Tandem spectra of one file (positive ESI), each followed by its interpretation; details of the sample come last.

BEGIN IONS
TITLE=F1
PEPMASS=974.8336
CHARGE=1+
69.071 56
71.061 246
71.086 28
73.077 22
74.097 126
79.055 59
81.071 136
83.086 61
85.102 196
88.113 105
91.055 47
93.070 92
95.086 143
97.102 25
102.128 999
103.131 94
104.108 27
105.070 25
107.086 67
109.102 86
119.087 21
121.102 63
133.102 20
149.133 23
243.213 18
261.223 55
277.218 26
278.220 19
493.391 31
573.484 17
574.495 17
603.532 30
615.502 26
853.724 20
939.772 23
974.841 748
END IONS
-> Fragments with one fitting formula: 121.102 C9H13+, 109.102 C8H13+, 107.086 C8H11+, 102.128 C6H16N+, 95.086 C7H11+, 93.070 C7H9+, 88.113 C5H14N+, 85.102 C6H13+, 83.086 C6H11+, 81.071 C6H9+, 79.055 C6H7+, 74.097 C4H12N+, 71.061 C3H7N2+, 69.071 C5H9+. Observed at 12.0 min.

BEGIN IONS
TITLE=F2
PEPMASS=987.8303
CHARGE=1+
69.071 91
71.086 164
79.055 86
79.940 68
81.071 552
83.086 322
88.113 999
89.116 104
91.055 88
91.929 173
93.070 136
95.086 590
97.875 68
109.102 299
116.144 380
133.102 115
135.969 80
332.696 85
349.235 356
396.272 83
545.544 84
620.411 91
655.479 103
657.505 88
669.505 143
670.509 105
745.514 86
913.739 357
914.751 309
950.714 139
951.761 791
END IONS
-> Ion formula probably C60H111N2O8+. Another ion of the same compound would help confirm this. Observed at 12.0 min.
Peaks: 69.071 C5H9+ | 71.086 C5H11+ | 79.055 C6H7+ | 81.071 C6H9+ | 83.086 C6H11+ | 88.113 C5H14N+ | 91.055 C7H7+ | 93.070 C7H9+ | 95.086 C7H11+ | 109.102 C8H13+ | 116.144 C7H18N+ | 133.102 C10H13+ | 349.235 C16H33N2O6+ | 396.272 C29H34N+ | 545.544 C36H69N2O+ | 657.505 C36H69N2O8+ | 669.505 C37H69N2O8+ | 913.739 C56H99NO8+• | 914.751 C56H100NO8+ (loss of C4H11N)

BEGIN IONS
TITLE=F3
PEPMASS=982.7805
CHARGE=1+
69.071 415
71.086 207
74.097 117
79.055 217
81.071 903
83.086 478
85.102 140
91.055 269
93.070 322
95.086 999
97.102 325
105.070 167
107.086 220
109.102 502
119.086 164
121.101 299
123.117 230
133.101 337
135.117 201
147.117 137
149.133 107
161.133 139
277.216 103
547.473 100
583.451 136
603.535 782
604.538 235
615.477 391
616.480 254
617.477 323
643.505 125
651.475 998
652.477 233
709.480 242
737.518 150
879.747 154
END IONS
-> Fragments with one fitting formula: 161.133 C12H17+, 149.133 C11H17+, 147.117 C11H15+, 135.117 C10H15+, 133.101 C10H13+, 123.117 C9H15+, 121.101 C9H13+, 119.086 C9H11+, 109.102 C8H13+, 107.086 C8H11+, 105.070 C8H9+, 97.102 C7H13+, 95.086 C7H11+, 93.070 C7H9+, 91.055 C7H7+, 85.102 C6H13+, 83.086 C6H11+, 81.071 C6H9+, 79.055 C6H7+, 74.097 C4H12N+, 71.086 C5H11+, 69.071 C5H9+. Possible markers: 91.055 (benzyl or tropylium). Observed at 12.0 min.

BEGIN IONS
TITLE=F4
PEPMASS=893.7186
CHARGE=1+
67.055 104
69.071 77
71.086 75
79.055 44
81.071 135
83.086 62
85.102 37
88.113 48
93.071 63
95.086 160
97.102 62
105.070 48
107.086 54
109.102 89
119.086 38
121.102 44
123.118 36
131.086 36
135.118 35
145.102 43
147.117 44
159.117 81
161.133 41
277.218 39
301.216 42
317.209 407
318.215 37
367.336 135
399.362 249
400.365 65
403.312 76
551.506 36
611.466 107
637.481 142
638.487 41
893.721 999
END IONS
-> Ion formula probably C55H98NaO7+. Observed at 12.0 min.
Peaks: 67.055 C5H7+ | 69.071 C5H9+ | 71.086 C5H11+ | 79.055 C6H7+ | 81.071 C6H9+ | 83.086 C6H11+ | 85.102 C6H13+ | 93.071 C7H9+ | 95.086 C7H11+ | 97.102 C7H13+ | 105.070 C8H9+ | 107.086 C8H11+ | 109.102 C8H13+ | 119.086 C9H11+ | 121.102 C9H13+ | 123.118 C9H15+ | 131.086 C10H11+ | 135.118 C10H15+ | 145.102 C11H13+ | 147.117 C11H15+ | 159.117 C12H15+ | 161.133 C12H17+ | 277.218 C18H29O2+ | 317.209 C18H30NaO3+ | 637.481 C39H66NaO5+ | 893.721 C55H98NaO7+ precursor

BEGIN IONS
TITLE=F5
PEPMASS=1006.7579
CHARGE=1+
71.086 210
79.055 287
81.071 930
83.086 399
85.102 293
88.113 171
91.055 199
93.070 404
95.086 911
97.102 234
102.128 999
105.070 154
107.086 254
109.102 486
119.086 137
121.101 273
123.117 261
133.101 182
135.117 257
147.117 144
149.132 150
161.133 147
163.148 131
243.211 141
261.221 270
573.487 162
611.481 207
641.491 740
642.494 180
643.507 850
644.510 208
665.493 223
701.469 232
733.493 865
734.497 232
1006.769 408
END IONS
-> Fragments with one fitting formula: 163.148 C12H19+, 161.133 C12H17+, 149.132 C11H17+, 147.117 C11H15+, 135.117 C10H15+, 133.101 C10H13+, 123.117 C9H15+, 121.101 C9H13+, 119.086 C9H11+, 109.102 C8H13+, 107.086 C8H11+, 105.070 C8H9+, 102.128 C6H16N+, 97.102 C7H13+, 95.086 C7H11+, 93.070 C7H9+, 91.055 C7H7+, 88.113 C5H14N+, 85.102 C6H13+, 83.086 C6H11+, 81.071 C6H9+, 79.055 C6H7+, 71.086 C5H11+. Possible markers: 91.055 (benzyl or tropylium). Observed at 12.1 min.

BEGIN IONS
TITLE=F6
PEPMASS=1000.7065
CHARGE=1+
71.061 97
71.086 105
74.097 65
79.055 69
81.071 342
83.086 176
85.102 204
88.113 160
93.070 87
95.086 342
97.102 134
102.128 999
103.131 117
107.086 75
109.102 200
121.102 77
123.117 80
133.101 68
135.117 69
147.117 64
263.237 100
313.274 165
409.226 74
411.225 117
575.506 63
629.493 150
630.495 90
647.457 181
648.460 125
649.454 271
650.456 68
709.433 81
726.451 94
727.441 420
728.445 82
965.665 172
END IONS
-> Fragments with one fitting formula: 147.117 C11H15+, 135.117 C10H15+, 133.101 C10H13+, 123.117 C9H15+, 121.102 C9H13+, 109.102 C8H13+, 107.086 C8H11+, 102.128 C6H16N+, 97.102 C7H13+, 95.086 C7H11+, 93.070 C7H9+, 88.113 C5H14N+, 85.102 C6H13+, 83.086 C6H11+, 81.071 C6H9+, 79.055 C6H7+, 74.097 C4H12N+, 71.086 C5H11+, 71.061 C3H7N2+. Observed at 12.1 min.

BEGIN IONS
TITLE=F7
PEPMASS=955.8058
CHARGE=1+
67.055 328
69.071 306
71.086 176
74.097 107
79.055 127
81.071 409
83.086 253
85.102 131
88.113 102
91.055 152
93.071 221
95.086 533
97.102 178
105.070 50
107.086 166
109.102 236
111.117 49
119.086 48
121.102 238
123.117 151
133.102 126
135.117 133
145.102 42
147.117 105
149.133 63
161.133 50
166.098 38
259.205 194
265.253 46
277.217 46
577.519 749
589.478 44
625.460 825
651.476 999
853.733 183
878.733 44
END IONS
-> The ion is C59H107N2O7+. Another ion of the same compound would help confirm this. Observed at 12.1 min.
Peaks: 67.055 C5H7+ | 69.071 C5H9+ | 71.086 C5H11+ | 74.097 C4H12N+ | 79.055 C6H7+ | 81.071 C6H9+ | 83.086 C6H11+ | 85.102 C6H13+ | 88.113 C5H14N+ | 91.055 C7H7+ | 93.071 C7H9+ | 95.086 C7H11+ | 97.102 C7H13+ | 105.070 C8H9+ | 107.086 C8H11+ | 109.102 C8H13+ | 111.117 C8H15+ | 119.086 C9H11+ | 121.102 C9H13+ | 123.117 C9H15+ | 133.102 C10H13+ | 135.117 C10H15+ | 145.102 C11H13+ | 147.117 C11H15+ | 149.133 C11H17+ | 161.133 C12H17+ | 259.205 C18H27O+ | 265.253 C18H33O+ | 277.217 C18H29O2+ | 589.478 C32H65N2O7+ | 853.733 C55H97O6+

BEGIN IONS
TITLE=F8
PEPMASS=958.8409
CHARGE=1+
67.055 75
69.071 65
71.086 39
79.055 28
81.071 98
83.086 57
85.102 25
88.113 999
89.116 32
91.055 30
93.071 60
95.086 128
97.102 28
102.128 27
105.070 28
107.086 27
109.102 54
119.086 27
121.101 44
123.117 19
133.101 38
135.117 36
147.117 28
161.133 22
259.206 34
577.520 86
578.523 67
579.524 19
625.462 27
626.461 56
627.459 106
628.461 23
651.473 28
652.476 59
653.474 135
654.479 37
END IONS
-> Fragments with one fitting formula: 109.102 C8H13+, 95.086 C7H11+, 93.071 C7H9+, 88.113 C5H14N+, 83.086 C6H11+, 81.071 C6H9+, 69.071 C5H9+, 67.055 C5H7+. Observed at 12.1 min.

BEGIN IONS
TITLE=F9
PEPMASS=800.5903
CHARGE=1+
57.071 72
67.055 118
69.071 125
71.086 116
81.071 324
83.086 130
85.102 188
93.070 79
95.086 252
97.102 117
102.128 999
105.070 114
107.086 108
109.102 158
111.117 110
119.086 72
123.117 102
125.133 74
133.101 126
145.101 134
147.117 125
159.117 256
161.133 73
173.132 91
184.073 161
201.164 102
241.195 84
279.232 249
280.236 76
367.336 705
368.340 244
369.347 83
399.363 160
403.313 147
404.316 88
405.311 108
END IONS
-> Fragments with one fitting formula: 161.133 C12H17+, 159.117 C12H15+, 147.117 C11H15+, 145.101 C11H13+, 133.101 C10H13+, 125.133 C9H17+, 123.117 C9H15+, 119.086 C9H11+, 111.117 C8H15+, 109.102 C8H13+, 107.086 C8H11+, 105.070 C8H9+, 102.128 C6H16N+, 97.102 C7H13+, 95.086 C7H11+, 93.070 C7H9+, 85.102 C6H13+, 83.086 C6H11+, 81.071 C6H9+, 71.086 C5H11+, 69.071 C5H9+, 67.055 C5H7+, 57.071 C4H9+. Observed at 12.1 min.

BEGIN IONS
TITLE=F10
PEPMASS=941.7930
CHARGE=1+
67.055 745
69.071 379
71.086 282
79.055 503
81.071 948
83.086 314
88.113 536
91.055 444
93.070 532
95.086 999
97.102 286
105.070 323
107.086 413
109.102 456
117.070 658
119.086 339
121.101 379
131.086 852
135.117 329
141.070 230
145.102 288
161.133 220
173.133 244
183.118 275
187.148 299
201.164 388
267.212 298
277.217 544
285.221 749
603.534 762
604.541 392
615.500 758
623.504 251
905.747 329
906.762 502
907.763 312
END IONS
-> Losses from the precursor: H2O + NH3 to 906.762. Fragments with one fitting formula: 173.133 C13H17+, 161.133 C12H17+, 145.102 C11H13+, 141.070 C11H9+, 135.117 C10H15+, 131.086 C10H11+, 121.101 C9H13+, 119.086 C9H11+, 117.070 C9H9+, 109.102 C8H13+, 107.086 C8H11+, 105.070 C8H9+, 97.102 C7H13+, 95.086 C7H11+, 93.070 C7H9+, 91.055 C7H7+, 88.113 C5H14N+, 83.086 C6H11+, 81.071 C6H9+, 79.055 C6H7+, 71.086 C5H11+, 69.071 C5H9+, 67.055 C5H7+. Possible markers: 91.055 (benzyl or tropylium). Observed at 12.1 min.

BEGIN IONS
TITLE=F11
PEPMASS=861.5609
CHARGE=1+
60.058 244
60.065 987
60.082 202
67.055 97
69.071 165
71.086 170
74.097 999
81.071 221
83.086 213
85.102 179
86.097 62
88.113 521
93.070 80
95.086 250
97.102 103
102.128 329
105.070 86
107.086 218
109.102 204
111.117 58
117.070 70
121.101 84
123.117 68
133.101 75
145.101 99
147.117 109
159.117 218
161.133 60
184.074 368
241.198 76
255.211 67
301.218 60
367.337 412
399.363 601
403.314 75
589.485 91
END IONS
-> Fragments with one fitting formula: 161.133 C12H17+, 159.117 C12H15+, 147.117 C11H15+, 145.101 C11H13+, 133.101 C10H13+, 123.117 C9H15+, 121.101 C9H13+, 117.070 C9H9+, 111.117 C8H15+, 109.102 C8H13+, 107.086 C8H11+, 105.070 C8H9+, 102.128 C6H16N+, 97.102 C7H13+, 95.086 C7H11+, 93.070 C7H9+, 88.113 C5H14N+, 86.097 C5H12N+, 85.102 C6H13+, 83.086 C6H11+, 81.071 C6H9+, 74.097 C4H12N+, 71.086 C5H11+, 69.071 C5H9+, 67.055 C5H7+, 60.082 C3H10N+. Observed at 12.1 min.

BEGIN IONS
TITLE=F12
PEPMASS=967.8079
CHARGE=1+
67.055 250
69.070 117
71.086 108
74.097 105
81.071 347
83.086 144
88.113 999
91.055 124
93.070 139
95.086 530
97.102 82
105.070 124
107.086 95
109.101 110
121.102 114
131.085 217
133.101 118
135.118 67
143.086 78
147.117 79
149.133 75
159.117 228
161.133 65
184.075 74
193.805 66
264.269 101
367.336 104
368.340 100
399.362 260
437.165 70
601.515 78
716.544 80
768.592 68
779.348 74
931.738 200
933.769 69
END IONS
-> Fragments with one fitting formula: 161.133 C12H17+, 159.117 C12H15+, 149.133 C11H17+, 147.117 C11H15+, 143.086 C11H11+, 135.118 C10H15+, 133.101 C10H13+, 131.085 C10H11+, 121.102 C9H13+, 109.101 C8H13+, 107.086 C8H11+, 105.070 C8H9+, 97.102 C7H13+, 95.086 C7H11+, 93.070 C7H9+, 91.055 C7H7+, 88.113 C5H14N+, 83.086 C6H11+, 81.071 C6H9+, 74.097 C4H12N+, 71.086 C5H11+, 69.070 C5H9+, 67.055 C5H7+. Observed at 12.1 min.

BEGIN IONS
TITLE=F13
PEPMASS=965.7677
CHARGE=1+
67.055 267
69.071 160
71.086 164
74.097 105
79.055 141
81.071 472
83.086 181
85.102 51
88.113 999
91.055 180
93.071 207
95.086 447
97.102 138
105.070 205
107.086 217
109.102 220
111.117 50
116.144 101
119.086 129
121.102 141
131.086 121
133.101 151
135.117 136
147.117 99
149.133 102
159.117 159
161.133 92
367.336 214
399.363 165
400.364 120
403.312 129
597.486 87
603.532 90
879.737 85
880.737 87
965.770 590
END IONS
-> Fragments with one fitting formula: 161.133 C12H17+, 159.117 C12H15+, 149.133 C11H17+, 147.117 C11H15+, 135.117 C10H15+, 133.101 C10H13+, 131.086 C10H11+, 121.102 C9H13+, 119.086 C9H11+, 116.144 C7H18N+, 109.102 C8H13+, 107.086 C8H11+, 105.070 C8H9+, 97.102 C7H13+, 95.086 C7H11+, 93.071 C7H9+, 91.055 C7H7+, 88.113 C5H14N+, 85.102 C6H13+, 83.086 C6H11+, 81.071 C6H9+, 79.055 C6H7+, 74.097 C4H12N+, 71.086 C5H11+, 69.071 C5H9+, 67.055 C5H7+. Possible markers: 91.055 (benzyl or tropylium). Observed at 12.2 min.

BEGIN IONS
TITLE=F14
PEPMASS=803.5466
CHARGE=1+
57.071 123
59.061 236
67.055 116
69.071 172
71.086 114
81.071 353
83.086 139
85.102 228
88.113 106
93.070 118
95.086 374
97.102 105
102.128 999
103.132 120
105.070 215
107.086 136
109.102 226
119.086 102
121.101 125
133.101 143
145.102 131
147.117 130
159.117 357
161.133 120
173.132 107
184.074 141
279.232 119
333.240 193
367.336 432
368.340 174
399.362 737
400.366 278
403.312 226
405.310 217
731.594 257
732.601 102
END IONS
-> Fragments with one fitting formula: 161.133 C12H17+, 159.117 C12H15+, 147.117 C11H15+, 145.102 C11H13+, 133.101 C10H13+, 121.101 C9H13+, 119.086 C9H11+, 109.102 C8H13+, 107.086 C8H11+, 105.070 C8H9+, 102.128 C6H16N+, 97.102 C7H13+, 95.086 C7H11+, 93.070 C7H9+, 88.113 C5H14N+, 85.102 C6H13+, 83.086 C6H11+, 81.071 C6H9+, 71.086 C5H11+, 69.071 C5H9+, 67.055 C5H7+, 59.061 C2H7N2+, 57.071 C4H9+. Observed at 12.2 min.

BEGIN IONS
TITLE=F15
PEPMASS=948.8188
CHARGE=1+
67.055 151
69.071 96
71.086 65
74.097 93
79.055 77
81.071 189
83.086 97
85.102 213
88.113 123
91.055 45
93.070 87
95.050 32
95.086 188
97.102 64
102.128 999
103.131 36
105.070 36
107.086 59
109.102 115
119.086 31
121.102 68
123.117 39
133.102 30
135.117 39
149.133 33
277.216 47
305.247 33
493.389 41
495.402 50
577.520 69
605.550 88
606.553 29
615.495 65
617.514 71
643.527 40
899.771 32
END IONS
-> Ion formula probably C58H110NO8+. A better scan would help confirm this. Observed at 12.2 min.
Peaks: 67.055 C5H7+ | 69.071 C5H9+ | 71.086 C5H11+ | 79.055 C6H7+ | 81.071 C6H9+ | 83.086 C6H11+ | 85.102 C6H13+ | 91.055 C7H7+ | 93.070 C7H9+ | 95.086 C7H11+ | 97.102 C7H13+ | 107.086 C8H11+ | 109.102 C8H13+ | 121.102 C9H13+ | 277.216 C18H29O2+ | 493.389 C30H53O5+ | 495.402 C37H51+ | 577.520 C37H69O4+ | 605.550 C39H73O4+ | 617.514 C39H69O5+

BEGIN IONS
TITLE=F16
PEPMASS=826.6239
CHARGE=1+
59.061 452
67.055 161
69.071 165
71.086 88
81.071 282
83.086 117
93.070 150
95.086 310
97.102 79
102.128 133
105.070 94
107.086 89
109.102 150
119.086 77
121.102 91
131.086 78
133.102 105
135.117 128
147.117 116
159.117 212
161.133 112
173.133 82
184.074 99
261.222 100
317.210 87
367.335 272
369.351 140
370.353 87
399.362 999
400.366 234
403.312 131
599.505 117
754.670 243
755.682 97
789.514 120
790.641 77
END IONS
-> Fragments with one fitting formula: 173.133 C13H17+, 161.133 C12H17+, 159.117 C12H15+, 147.117 C11H15+, 135.117 C10H15+, 133.102 C10H13+, 131.086 C10H11+, 121.102 C9H13+, 119.086 C9H11+, 109.102 C8H13+, 107.086 C8H11+, 105.070 C8H9+, 102.128 C6H16N+, 97.102 C7H13+, 95.086 C7H11+, 93.070 C7H9+, 83.086 C6H11+, 81.071 C6H9+, 71.086 C5H11+, 69.071 C5H9+, 67.055 C5H7+, 59.061 C2H7N2+. Observed at 12.2 min.

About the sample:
Organism: Homo sapiens
Preparation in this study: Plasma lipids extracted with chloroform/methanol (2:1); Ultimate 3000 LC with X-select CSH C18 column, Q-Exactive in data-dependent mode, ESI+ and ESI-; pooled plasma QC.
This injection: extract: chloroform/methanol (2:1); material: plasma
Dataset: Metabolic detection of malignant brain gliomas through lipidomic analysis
